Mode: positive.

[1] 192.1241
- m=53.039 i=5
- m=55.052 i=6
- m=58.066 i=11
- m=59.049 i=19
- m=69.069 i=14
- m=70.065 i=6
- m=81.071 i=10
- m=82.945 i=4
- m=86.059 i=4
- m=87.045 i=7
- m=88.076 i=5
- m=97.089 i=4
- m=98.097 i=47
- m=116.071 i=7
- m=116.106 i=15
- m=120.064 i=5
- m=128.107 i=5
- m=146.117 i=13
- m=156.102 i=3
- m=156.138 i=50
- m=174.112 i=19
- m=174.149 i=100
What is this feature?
Neutral losses: H2O to 174.112, CH2O2 to 146.117. tR 1.6 min.

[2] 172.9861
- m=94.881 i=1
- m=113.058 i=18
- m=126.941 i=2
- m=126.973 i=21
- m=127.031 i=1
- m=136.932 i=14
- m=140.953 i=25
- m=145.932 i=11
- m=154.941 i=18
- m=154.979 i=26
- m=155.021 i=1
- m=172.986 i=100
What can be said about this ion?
Likely inorganic or metal-containing ion. A better scan would help confirm this. tR 1.0 min.

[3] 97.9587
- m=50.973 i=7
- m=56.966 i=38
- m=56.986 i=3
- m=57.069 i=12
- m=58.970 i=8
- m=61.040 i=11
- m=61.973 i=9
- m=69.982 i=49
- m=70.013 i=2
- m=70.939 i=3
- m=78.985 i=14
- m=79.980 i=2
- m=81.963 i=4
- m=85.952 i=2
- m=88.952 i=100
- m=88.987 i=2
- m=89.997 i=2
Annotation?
Likely inorganic or metal-containing ion. tR 0.6 min.

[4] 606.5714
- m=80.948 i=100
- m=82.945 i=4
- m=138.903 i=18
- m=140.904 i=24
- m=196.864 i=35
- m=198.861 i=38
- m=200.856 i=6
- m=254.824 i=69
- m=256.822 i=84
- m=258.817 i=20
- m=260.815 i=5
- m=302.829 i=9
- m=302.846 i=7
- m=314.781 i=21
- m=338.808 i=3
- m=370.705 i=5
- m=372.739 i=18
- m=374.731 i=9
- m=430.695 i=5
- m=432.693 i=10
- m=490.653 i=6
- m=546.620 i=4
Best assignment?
Likely inorganic or metal-containing ion. tR 1.3 min.

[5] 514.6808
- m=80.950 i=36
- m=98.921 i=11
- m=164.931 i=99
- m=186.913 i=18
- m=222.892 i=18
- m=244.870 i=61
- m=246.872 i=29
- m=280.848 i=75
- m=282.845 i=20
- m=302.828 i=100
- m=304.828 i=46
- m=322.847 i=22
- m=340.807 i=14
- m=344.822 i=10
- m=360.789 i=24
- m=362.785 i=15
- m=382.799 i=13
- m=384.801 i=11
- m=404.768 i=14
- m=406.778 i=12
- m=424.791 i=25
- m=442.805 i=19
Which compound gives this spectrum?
Likely inorganic or metal-containing ion. tR 1.3 min.

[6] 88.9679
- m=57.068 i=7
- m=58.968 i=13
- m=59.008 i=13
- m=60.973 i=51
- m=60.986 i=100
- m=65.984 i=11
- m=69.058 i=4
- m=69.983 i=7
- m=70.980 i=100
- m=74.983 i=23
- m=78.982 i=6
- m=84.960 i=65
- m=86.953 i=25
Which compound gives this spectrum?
Likely inorganic or metal-containing ion. tR 1.0 min.

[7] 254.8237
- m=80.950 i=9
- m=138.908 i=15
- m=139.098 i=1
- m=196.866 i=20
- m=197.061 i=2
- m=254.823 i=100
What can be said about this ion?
Probably not a sample metabolite as such: salt cluster ion, Cl4Na5+. tR 1.2 min.

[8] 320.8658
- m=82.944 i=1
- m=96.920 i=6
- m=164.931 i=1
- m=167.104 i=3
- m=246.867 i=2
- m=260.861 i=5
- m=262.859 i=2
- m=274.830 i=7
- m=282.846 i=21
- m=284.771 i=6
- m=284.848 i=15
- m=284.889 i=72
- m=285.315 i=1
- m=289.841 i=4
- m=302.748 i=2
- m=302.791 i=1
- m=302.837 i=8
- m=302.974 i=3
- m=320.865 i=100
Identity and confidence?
Likely inorganic or metal-containing ion. tR 2.0 min.

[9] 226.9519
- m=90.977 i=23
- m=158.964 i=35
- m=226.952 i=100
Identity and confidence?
Probably not a sample metabolite as such: salt cluster ion, C3H3O6Na4+. tR 1.1 min.

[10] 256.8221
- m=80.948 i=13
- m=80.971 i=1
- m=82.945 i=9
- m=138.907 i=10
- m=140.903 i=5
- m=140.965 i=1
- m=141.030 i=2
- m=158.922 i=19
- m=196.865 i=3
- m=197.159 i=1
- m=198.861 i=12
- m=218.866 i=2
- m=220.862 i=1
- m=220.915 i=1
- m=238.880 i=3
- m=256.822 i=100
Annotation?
Likely inorganic or metal-containing ion. tR 1.7 min.

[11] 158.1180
- m=59.048 i=32 [C3H7O+ (C5H9NO lost)]
- m=61.041 i=6
- m=68.050 i=10 [C4H6N+ (C4H10O2 lost)]
- m=72.080 i=24 [C4H10N+ (C4H6O2 lost)]
- m=81.081 i=5
- m=102.093 i=10
- m=114.089 i=16
- m=116.071 i=18 [C5H10NO2+ (C3H6 lost)]
- m=130.121 i=39
- m=140.108 i=45 [C8H14NO+ (H2O lost)]
- m=158.117 i=100 [C8H16NO2+ precursor]
Annotation?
C8H16NO2+; most likely C8H15NO2 as [M+H]+. No structure assigned. tR 1.7 min.
Possible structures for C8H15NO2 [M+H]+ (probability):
  N-ethyl-N-(2-hydroxyethyl)-2-methylprop-2-enamide, C=C(C)C(=O)N(CC)CCO: 0.14
  2,2,5,6-tetramethylmorpholin-3-one, CC1NC(=O)C(C)(C)OC1C: 0.06
  other: 0.80

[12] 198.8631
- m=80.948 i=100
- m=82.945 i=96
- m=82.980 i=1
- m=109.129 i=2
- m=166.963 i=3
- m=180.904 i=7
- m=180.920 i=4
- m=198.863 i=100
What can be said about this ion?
Likely inorganic or metal-containing ion. A better scan would help confirm this. tR 1.7 min.

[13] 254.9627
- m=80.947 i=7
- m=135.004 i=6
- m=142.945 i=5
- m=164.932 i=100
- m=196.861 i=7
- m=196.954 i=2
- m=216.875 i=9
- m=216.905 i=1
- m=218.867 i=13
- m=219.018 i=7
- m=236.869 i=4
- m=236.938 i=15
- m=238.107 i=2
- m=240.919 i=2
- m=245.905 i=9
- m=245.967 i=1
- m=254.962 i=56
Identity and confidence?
Likely inorganic or metal-containing ion. tR 1.9 min.

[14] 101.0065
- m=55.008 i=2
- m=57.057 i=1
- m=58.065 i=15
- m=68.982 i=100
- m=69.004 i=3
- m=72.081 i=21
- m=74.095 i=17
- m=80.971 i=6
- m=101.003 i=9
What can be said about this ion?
Unknown. tR 2.0 min.

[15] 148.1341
- m=57.055 i=3
- m=59.048 i=13 [C3H7O+ (C4H11NO lost)]
- m=70.066 i=3
- m=71.071 i=5
- m=72.081 i=25 [C4H10N+ (C3H8O2 lost)]
- m=86.057 i=3
- m=90.089 i=5
- m=112.113 i=22 [C7H14N+ (2 H2O lost)]
- m=130.122 i=100 [C7H16NO+ (H2O lost)]
- m=148.134 i=45 [C7H18NO2+ precursor]
Which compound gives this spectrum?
Tentatively 1-[2-hydroxypropyl(methyl)amino]propan-2-ol, CC(O)CN(C)CC(C)O (C7H17NO2, [M+H]+). tR 1.5 min.
Possible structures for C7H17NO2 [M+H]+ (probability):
  1-[2-hydroxypropyl(methyl)amino]propan-2-ol, CC(O)CN(C)CC(C)O: 0.56
  other: 0.44

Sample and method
Mass spectrometer: 6545 Q-TOF LC/MS
Run type: blank
Study: Untargeted metabolomics of mice BALF (treatment of ARDS with EVs) (POS mode 1E4 1E3)
